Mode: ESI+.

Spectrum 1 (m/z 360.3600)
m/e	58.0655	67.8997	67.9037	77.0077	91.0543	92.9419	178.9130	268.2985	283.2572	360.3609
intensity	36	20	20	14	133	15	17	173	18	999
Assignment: Peaks explained: 91.0543 C7H7+, 58.0655 C3H8N+. [M]+ of C25H46N: Cetalkonium, CCCCCCCCCCCCCCCC[N+](C)(C)Cc1ccccc1, or an isomer much like it. RT = 23.7 min

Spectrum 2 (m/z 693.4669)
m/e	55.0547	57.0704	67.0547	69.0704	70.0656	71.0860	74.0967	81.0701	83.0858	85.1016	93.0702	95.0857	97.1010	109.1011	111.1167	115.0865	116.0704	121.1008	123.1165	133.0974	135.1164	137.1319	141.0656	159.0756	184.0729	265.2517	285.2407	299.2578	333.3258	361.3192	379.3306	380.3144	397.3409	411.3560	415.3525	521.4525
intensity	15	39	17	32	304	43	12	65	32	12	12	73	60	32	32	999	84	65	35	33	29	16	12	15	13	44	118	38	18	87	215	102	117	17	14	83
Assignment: By mass alone: 116.0704 C5H10NO2+, 115.0865 C5H11N2O+, 70.0656 C4H8N+. RT = 23.3 min

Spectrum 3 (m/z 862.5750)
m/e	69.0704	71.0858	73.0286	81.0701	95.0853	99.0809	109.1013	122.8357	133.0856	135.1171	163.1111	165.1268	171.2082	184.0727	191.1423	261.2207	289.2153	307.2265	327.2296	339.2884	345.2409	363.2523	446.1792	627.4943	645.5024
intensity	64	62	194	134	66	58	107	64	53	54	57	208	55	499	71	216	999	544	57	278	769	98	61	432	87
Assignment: By mass alone: 165.1268 C11H17O+, 81.0701 C6H9+, 73.0286 C3H5O2+. RT = 23.9 min

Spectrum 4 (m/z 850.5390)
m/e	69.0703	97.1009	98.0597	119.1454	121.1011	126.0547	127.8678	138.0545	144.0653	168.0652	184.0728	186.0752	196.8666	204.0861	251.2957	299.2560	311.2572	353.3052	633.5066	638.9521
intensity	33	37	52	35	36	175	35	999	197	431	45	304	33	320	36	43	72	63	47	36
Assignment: By mass alone: 168.0652 C8H10NO3+, 144.0653 C6H10NO3+, 138.0545 C7H8NO2+. RT = 23.8 min

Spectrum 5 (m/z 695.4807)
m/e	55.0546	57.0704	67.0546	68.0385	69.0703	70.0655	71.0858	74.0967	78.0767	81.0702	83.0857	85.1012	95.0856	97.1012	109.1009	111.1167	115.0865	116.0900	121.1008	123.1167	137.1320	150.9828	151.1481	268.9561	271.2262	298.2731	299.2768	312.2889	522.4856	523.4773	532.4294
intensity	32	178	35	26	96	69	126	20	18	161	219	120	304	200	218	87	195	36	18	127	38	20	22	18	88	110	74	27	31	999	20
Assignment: By mass alone: 109.1009 C8H13+, 95.0856 C7H11+, 83.0857 C6H11+. RT = 23.9 min

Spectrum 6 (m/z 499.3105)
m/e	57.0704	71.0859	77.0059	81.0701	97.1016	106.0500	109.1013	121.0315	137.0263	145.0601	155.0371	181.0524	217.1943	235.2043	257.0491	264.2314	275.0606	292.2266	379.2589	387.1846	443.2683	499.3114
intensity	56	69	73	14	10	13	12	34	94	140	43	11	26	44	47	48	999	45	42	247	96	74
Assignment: By mass alone: 145.0601 C5H9N2O3+, 71.0859 C5H11+. RT = 23.0 min

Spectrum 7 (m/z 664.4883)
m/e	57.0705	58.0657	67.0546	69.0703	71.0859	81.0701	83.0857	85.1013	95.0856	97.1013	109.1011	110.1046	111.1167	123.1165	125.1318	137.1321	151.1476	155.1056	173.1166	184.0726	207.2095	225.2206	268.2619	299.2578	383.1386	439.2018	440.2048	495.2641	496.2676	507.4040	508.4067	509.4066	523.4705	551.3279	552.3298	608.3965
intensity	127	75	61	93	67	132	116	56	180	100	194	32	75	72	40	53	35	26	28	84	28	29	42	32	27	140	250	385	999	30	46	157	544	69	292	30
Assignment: Ion formula C35H71NO8P+; adduct and structure open. Much of the strong signal is not assigned to this ion. RT = 23.1 min

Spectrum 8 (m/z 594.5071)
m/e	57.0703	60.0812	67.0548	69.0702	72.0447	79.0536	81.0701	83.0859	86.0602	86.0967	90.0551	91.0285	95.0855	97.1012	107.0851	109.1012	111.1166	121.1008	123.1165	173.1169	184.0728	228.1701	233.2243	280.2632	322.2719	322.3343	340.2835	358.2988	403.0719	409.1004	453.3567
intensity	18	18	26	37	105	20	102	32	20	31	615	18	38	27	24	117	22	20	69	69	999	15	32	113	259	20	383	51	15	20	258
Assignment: By mass alone: 109.1012 C8H13+, 90.0551 C3H8NO2+, 72.0447 C3H6NO+. RT = 23.4 min

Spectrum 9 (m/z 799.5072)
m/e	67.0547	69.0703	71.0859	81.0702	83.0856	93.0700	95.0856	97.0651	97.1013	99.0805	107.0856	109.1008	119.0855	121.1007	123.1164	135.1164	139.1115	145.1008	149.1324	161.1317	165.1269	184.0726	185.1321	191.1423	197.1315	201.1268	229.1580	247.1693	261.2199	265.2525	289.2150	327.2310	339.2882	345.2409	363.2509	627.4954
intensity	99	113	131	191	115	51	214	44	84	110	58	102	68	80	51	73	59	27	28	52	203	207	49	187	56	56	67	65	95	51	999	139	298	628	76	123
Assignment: By mass alone: 165.1269 C11H17O+, 95.0856 C7H11+, 81.0702 C6H9+. RT = 23.5 min

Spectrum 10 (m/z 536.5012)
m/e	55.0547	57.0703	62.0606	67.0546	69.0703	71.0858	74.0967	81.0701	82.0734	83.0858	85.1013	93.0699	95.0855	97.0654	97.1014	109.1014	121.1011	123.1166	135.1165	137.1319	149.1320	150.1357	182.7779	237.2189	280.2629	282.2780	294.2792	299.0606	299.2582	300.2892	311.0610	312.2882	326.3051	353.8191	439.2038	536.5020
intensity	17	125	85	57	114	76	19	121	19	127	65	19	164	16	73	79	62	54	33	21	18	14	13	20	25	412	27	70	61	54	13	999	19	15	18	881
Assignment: Ion formula probably C34H66NO3+. Another ion of the same compound would help confirm this. RT = 23.2 min

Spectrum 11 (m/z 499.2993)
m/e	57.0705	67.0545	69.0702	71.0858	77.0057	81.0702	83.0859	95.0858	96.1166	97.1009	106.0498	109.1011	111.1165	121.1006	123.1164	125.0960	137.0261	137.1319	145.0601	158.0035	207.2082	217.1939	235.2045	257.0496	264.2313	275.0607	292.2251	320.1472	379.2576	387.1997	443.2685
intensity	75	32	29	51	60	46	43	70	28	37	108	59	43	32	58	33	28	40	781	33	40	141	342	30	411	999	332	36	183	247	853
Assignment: By mass alone: 145.0601 C5H9N2O3+, 106.0498 C3H8NO3+, 95.0858 C7H11+. RT = 23.0 min

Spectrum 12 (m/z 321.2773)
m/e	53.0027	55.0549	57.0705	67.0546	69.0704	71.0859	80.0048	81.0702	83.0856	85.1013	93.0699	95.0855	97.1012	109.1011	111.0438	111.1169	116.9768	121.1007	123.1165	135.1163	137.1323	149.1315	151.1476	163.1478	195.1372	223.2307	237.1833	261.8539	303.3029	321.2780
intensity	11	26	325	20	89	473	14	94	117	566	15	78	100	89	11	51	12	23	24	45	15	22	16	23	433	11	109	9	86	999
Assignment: Fragment formulas: 85.1013 C6H13+, 71.0859 C5H11+. Ion C21H37O2+, likely [M+H]+ of C21H36O2; structure open. RT = 23.1 min.
Possible structures for C21H36O2 [M+H]+ (probability): Zobelliphol, CC(C)CCCCCCc1c(O)cc(CCCC(C)C)cc1O 0.21; other 0.79

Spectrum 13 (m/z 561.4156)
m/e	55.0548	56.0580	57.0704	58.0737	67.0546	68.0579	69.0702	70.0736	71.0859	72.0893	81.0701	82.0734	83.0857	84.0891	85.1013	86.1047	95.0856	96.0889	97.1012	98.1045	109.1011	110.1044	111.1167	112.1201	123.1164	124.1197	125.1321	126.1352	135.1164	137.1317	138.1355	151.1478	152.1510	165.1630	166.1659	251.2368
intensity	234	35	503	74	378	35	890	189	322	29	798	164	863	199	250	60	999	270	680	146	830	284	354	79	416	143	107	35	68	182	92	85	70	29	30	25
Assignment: Ion formula probably C31H61O6S+. Another ion of the same compound would help confirm this. RT = 23.9 min

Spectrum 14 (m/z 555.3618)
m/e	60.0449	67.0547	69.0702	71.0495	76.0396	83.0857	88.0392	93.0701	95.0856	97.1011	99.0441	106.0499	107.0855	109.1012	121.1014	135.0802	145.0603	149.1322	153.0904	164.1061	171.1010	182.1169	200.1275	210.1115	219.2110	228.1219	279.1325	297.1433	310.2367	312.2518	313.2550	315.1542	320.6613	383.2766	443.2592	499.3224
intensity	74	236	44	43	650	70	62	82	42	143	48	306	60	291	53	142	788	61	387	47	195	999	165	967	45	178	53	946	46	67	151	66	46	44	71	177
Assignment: Assigned ions: 210.1115 C11H16NO3+, 182.1169 C10H16NO2+. Ion C29H51N2O8+, likely [M+H]+ of C29H50N2O8; structure open. RT = 23.0 min

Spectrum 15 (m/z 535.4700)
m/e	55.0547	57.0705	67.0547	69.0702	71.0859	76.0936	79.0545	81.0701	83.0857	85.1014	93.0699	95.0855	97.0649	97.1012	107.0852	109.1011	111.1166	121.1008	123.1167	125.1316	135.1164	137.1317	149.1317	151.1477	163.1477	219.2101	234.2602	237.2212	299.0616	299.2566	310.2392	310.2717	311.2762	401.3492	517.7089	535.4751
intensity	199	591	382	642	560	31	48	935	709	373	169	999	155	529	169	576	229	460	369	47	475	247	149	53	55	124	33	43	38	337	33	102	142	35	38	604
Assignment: Tentative formulas, best first: C34H63O4+ 0.82. By mass alone: 95.0855 C7H11+, 83.0857 C6H11+, 81.0701 C6H9+. RT = 22.9 min

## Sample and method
Organism or sample type: Maribacter aestuarii
MS platform: Q Exactive Plus
Preparation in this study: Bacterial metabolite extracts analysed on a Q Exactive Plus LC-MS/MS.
Run details: setting: Wadden Sea isolate; material: bacterial metabolite extract
Dataset: microbeMASST submission MPI Bremen
Keywords: Bacteria, Metabolite extract
